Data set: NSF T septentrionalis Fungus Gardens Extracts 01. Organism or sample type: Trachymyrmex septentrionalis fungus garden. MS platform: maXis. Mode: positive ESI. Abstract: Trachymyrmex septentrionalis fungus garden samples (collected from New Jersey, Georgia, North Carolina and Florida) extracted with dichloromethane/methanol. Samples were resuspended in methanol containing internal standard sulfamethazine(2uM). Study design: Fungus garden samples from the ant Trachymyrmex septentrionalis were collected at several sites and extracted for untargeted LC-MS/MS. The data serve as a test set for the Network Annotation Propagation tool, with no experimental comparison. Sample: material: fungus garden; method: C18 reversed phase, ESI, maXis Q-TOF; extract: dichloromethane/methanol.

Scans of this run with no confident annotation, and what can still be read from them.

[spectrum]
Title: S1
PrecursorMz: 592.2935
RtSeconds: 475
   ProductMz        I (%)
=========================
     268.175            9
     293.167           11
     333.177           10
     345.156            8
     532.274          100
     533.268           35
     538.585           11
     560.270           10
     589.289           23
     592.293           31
Losses from the precursor: C2H4O2 to 532.274. Best ion formula, uncertain: C35H38N5O4+. This scan alone may not settle the call.

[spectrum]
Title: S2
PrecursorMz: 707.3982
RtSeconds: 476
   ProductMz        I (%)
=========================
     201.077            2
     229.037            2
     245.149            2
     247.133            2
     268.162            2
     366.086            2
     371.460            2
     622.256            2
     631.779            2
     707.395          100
Best ion formula, uncertain: C36H60NaO12+. This scan alone may not settle the call.

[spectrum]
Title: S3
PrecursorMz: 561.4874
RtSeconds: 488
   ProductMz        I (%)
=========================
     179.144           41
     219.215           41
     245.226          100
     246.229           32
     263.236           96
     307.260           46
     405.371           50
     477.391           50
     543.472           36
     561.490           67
Fragments: 263.236 C18H31O+, 245.226 C18H29+. Composition C36H65O4+; not identified further.

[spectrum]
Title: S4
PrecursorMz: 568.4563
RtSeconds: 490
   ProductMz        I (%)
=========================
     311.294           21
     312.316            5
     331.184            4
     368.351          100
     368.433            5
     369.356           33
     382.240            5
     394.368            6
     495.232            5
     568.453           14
Best ion formula, uncertain: C33H62NO6+. This scan alone may not settle the call. Estimated probability 0.78.

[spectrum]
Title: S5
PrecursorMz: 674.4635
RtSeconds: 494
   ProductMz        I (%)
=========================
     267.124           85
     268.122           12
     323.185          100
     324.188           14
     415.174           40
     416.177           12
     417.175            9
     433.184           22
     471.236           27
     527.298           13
Best ion formula, uncertain: C39H64NO8+. Another ion of the same compound would help confirm this.

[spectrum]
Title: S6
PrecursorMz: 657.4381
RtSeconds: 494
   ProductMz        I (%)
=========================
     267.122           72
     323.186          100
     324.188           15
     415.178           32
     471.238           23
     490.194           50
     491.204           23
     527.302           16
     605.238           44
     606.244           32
Main product ions: 527.302 C31H43O7+, 471.238 C27H35O7+, 323.186 C18H27O5+, 267.122 C14H19O5+. Tentatively CC(C)(C)c1cc(CCC(=O)OCC(CO)(CO)COC(=O)CCc2cc(C(C)(C)C)c(O)c(C(C)(C)C)c2)cc(C(C)(C)C)c1O (C39H60O8, [M+H]+). Estimated probability 0.54.
Ranked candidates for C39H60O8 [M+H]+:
- 54% CC(C)(C)c1cc(CCC(=O)OCC(CO)(CO)COC(=O)CCc2cc(C(C)(C)C)c(O)c(C(C)(C)C)c2)cc(C(C)(C)C)c1O
- 3% CC(C)(C)c1cc(CCC(=O)OCC(C)(COC(=O)CCc2cc(C(C)(C)C)c(O)c(C(C)(C)C)c2)C(O)O)cc(C(C)(C)C)c1O
- 43% other

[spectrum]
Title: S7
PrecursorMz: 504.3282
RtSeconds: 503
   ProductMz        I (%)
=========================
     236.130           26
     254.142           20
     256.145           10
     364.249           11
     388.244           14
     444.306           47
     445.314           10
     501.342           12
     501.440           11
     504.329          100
Losses from the precursor: C2H4O2 to 444.306. Composition C27H47NNaO6+; not identified further. This scan alone may not settle the call.

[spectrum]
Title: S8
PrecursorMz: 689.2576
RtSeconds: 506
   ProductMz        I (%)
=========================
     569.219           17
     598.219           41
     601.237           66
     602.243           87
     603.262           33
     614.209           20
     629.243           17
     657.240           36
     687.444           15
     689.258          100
Composition C37H38N4NaO8+; not identified further. Another ion of the same compound would help confirm this.

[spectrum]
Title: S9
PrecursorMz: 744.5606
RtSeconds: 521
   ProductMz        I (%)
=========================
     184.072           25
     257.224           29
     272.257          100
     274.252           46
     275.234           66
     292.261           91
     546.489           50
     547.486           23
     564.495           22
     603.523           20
Best ion formula, uncertain: C41H78NO10+. This scan alone may not settle the call. Estimated probability 0.86.

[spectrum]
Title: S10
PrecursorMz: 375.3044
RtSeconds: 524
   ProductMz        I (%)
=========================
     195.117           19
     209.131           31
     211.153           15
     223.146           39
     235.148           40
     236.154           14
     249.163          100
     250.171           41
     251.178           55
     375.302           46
Best ion formula, uncertain: C28H39+. This scan alone may not settle the call.

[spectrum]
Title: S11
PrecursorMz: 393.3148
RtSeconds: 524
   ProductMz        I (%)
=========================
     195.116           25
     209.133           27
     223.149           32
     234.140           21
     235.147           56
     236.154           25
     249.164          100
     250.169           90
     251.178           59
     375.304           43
Losses from the precursor: H2O to 375.304. Peaks explained: 249.164 C19H21+, 235.147 C18H19+. Best ion formula, uncertain: C28H41O+. Estimated probability 0.86.

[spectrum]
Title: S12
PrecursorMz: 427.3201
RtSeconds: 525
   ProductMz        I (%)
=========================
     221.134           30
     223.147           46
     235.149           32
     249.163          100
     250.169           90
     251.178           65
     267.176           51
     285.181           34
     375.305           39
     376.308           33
Fragments: 251.178 C19H23+, 223.147 C17H19+. Best ion formula, uncertain: C28H43O3+.

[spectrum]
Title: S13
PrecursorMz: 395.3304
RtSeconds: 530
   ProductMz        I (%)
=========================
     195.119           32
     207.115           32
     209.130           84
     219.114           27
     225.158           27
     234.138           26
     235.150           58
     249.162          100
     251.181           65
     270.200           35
Best ion formula, uncertain: C28H43O+. Much of the strong signal is not assigned to this ion.

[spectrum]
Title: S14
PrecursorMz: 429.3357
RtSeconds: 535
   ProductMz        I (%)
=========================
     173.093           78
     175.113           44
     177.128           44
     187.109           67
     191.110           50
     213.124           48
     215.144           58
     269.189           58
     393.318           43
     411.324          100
Fragments: 411.324 C28H43O2+, 269.189 C19H25O+, 177.128 C12H17O+. Composition C28H45O3+; not identified further. Much of the strong signal is not assigned to this ion.

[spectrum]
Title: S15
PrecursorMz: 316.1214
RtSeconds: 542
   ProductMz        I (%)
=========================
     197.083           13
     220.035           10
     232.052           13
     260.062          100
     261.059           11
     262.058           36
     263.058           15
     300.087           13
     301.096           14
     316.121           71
Composition C17H19ClN3O+; not identified further. This scan alone may not settle the call. Much of the strong signal is not assigned to this ion.
